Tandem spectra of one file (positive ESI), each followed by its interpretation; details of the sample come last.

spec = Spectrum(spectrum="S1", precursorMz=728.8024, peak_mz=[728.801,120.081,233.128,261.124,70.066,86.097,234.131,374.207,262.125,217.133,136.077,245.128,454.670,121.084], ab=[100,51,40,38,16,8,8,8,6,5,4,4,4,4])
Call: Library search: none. No confident formula. Small ions: 120.081 C8H10N+, 86.097 C5H12N+, 70.066 C4H8N+. Often a marker: 120.081 (phenylalanine immonium), 86.097 (leucine or isoleucine immonium), 70.066 (proline immonium); isomers are possible. RT = 7.7 min

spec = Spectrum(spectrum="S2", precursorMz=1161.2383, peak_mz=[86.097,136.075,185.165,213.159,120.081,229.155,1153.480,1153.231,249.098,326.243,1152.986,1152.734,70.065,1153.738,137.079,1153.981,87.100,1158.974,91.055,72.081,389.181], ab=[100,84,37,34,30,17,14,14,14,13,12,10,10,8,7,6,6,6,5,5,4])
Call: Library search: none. No confident formula. Small ions: 136.075 C8H10NO+, 120.081 C8H10N+, 91.055 C7H7+, 86.097 C5H12N+, 72.081 C4H10N+, 70.065 C4H8N+. Often a marker: 136.075 (tyrosine immonium), 120.081 (phenylalanine immonium), 86.097 (leucine or isoleucine immonium); isomers are possible. RT = 8.4 min

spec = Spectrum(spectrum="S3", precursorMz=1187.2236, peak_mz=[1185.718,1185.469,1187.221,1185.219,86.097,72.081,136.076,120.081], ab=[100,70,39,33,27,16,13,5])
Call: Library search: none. No confident formula. Small ions: 136.076 C8H10NO+, 86.097 C5H12N+, 72.081 C4H10N+. Often a marker: 86.097 (leucine or isoleucine immonium); isomers are possible. RT = 9.0 min

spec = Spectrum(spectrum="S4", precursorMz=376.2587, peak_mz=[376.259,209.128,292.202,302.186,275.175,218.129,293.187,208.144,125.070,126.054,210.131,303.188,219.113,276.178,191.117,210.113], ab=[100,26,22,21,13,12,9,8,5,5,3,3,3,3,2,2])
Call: Likely CC(C)(C)C(=O)Nc1cc(NC(=O)C(C)(C)C)cc(NC(=O)C(C)(C)C)c1 (C21H33N3O3, [M+H]+). Likely class: Benzene and substituted derivatives. RT = 9.3 min.
Peak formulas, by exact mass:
- 376.259 C21H34N3O3+ (precursor)
- 302.186 C17H24N3O2+ (loss of C4H10O)
- 292.202 C16H26N3O2+ (*Nc1cc(NC(=O)C(C)(C)C)cc(NC(=O)C(C)(C)C)c1)
- 275.175 C16H23N2O2+ (*c1cc(NC(=O)C(C)(C)C)cc(NC(=O)C(C)(C)C)c1)
- 219.113 C12H15N2O2+
- 218.129 C12H16N3O+
- 210.113 C11H16NO3+
- 209.128 C11H17N2O2+
- 208.144 C11H18N3O+
- 191.117 C11H15N2O+
- 126.054 C6H8NO2+
- 125.070 C6H9N2O+
Ranked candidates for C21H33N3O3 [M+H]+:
- CC(C)(C)C(=O)Nc1cc(NC(=O)C(C)(C)C)cc(NC(=O)C(C)(C)C)c1 (0.71)
- other (0.29)

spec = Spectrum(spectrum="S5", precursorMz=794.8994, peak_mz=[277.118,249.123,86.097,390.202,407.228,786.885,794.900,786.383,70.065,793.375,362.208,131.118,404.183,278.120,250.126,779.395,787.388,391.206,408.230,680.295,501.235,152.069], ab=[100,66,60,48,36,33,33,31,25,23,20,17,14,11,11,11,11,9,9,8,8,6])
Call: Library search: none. No confident formula. Small ions: 131.118 C6H15N2O+, 86.097 C5H12N+, 70.065 C4H8N+. Often a marker: 86.097 (leucine or isoleucine immonium), 70.065 (proline immonium); isomers are possible. RT = 9.4 min

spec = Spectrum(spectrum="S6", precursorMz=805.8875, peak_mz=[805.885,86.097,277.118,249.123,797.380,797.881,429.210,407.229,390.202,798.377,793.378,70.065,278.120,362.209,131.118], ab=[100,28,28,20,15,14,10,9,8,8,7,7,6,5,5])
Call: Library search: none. No confident formula. Small ions: 131.118 C6H15N2O+, 86.097 C5H12N+, 70.065 C4H8N+. Often a marker: 86.097 (leucine or isoleucine immonium), 70.065 (proline immonium); isomers are possible. RT = 9.5 min

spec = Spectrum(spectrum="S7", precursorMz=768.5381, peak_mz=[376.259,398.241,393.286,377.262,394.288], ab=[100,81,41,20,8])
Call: Tentatively CC(C)(C)C(=O)Nc1cc(NC(=O)C(C)(C)C)cc(NC(=O)C(C)(C)C)c1 (C21H33N3O3, [2M+NH4]+). This ion alone may not settle the call. RT = 10.4 min.
Peak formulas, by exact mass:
- 393.286 C21H37N4O3+
- 376.259 C21H34N3O3+

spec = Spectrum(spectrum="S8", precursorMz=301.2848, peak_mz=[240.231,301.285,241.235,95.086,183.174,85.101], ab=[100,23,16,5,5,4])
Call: Likely lauramidopropyl dimethylamine oxide, CCCCCCCCCCCC(=O)NCCC[N+](C)(C)[O-] or a close isomer (C17H36N2O2, [M+H]+). Likely class: Fatty Acyls. RT = 10.7 min.
Peak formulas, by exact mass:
- 301.285 C17H37N2O2+ (precursor)
- 240.231 C15H30NO+ (loss of C2H7NO)
- 183.174 C12H23O+
- 95.086 C7H11+
- 85.101 C6H13+
Ranked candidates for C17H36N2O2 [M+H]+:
- lauramidopropyl dimethylamine oxide, CCCCCCCCCCCC(=O)NCCC[N+](C)(C)[O-] (0.76)
- other (0.24)

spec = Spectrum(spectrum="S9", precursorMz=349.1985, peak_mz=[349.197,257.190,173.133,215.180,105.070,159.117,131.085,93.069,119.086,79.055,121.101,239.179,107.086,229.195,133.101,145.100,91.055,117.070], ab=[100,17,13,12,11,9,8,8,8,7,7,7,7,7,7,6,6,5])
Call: Best ion formula, uncertain: C18H30NaO5+. A better scan would help confirm this. RT = 11.6 min.
Peak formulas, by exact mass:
- 349.197 C18H30NaO5+ (precursor)
- 257.190 C18H25O+ (loss of H5NaO4)
- 229.195 C17H25+
- 215.180 C16H23+
- 173.133 C13H17+
- 159.117 C12H15+
- 145.100 C11H13+
- 133.101 C10H13+
- 131.085 C10H11+
- 121.101 C9H13+
- 119.086 C9H11+
- 117.070 C9H9+
- 107.086 C8H11+
- 105.070 C8H9+
- 93.069 C7H9+
- 91.055 C7H7+
- 79.055 C6H7+

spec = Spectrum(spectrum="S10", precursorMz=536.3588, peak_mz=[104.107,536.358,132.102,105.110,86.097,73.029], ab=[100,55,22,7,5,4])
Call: [M+H]+ of C30H49NO7; a weak lead is LDGCC 20:5, CCC=CCC=CCC=CCC=CCC=CCCCC(=O)OCC(O)COC(OCC[N+](C)(C)C)C(=O)[O-] or something close to it. A better scan would help confirm this. RT = 12.5 min.
Peak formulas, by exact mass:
- 536.358 C30H50NO7+ (precursor)
- 132.102 C6H14NO2+
- 104.107 C5H14NO+
- 86.097 C5H12N+
- 73.029 C3H5O2+
Ranked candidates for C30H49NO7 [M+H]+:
- LDGCC 20:5, CCC=CCC=CCC=CCC=CCC=CCCCC(=O)OCC(O)COC(OCC[N+](C)(C)C)C(=O)[O-] (0.68)
- other (0.32)

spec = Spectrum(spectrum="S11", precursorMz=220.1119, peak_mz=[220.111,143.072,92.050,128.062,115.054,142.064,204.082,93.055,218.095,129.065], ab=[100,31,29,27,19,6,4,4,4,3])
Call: Likely N-phenyl-2H-naphthalen-1-imine, C1=Cc2ccccc2C(=Nc2ccccc2)C1 (C16H13N, [M+H]+). Likely class: Naphthalenes. RT = 12.9 min.
Peak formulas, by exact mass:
- 220.111 C16H14N+ (precursor)
- 143.072 C10H9N+•
- 142.064 C10H8N+ (*N=C1CC=Cc2ccccc21)
- 128.062 C10H8+•
- 115.054 C9H7+
- 92.050 C6H6N+
Ranked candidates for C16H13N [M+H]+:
- N-phenyl-2H-naphthalen-1-imine, C1=Cc2ccccc2C(=Nc2ccccc2)C1 (0.72)
- N-phenyl-1H-naphthalen-2-imine, C1=Cc2ccccc2CC1=Nc1ccccc1 (0.06)
- other (0.22)

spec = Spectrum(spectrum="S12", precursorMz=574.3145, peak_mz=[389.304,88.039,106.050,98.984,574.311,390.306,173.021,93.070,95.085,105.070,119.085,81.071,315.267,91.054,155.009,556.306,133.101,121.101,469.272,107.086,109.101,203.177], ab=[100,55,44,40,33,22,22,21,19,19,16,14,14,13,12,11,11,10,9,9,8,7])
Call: A weak lead: LPS 22:4, C28H48NO9P, [M+H]+. RT = 12.9 min.
Peak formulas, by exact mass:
- 574.311 C28H49NO9P+ (precursor)
- 469.272 C25H42O6P+
- 389.304 C25H41O3+
- 173.021 C3H10O6P+
- 133.101 C10H13+
- 121.101 C9H13+
- 119.085 C9H11+
- 109.101 C8H13+
- 107.086 C8H11+
- 106.050 C3H8NO3+
- 105.070 C8H9+
- 98.984 H4O4P+
- 95.085 C7H11+
- 93.070 C7H9+
- 91.054 C7H7+
- 88.039 C3H6NO2+
- 81.071 C6H9+

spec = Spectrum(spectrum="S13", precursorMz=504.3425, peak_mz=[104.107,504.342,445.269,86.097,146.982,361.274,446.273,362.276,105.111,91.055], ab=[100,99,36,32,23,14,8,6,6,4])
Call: A weak lead: LPC O-16:0, C24H52NO6P, [M+Na]+. RT = 13.0 min.
Peak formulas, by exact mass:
- 504.342 C24H52NNaO6P+ (precursor)
- 445.269 C21H43NaO6P+ (loss of C3H9N)
- 361.274 C23H37O3+
- 146.982 C2H5NaO4P+
- 104.107 C5H14NO+
- 91.055 C7H7+
- 86.097 C5H12N+

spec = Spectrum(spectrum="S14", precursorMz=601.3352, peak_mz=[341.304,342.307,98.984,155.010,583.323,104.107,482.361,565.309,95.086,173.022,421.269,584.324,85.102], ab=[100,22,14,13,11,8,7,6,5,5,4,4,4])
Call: Probably LPI 18:0, C27H53O12P, as [M+H]+. RT = 13.0 min.
Peak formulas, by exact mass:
- 583.323 C27H52O11P+ (loss of H2O)
- 421.269 C21H42O6P+
- 341.304 C21H41O3+
- 173.022 C3H10O6P+
- 155.010 C3H8O5P+
- 98.984 H4O4P+
- 95.086 C7H11+
- 85.102 C6H13+

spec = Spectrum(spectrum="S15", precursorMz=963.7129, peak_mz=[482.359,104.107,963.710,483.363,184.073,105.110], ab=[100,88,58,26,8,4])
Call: Best ion formula, uncertain: C48H105N2O12P2+. Likely class: Glycerophospholipids. RT = 13.2 min.
Peak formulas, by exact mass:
- 963.710 C48H105N2O12P2+ (precursor)
- 482.359 C24H53NO6P+
- 104.107 C5H14NO+

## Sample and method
Sample origin: Orbicella faveolata
Acquired on: impact II
Preparation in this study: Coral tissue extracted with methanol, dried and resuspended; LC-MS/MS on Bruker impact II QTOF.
Material: coral tissue extract
Time: Winter
Health: healthy (SCTLD absent)
Treatment: amoxicillin
Setting: Looe
Title: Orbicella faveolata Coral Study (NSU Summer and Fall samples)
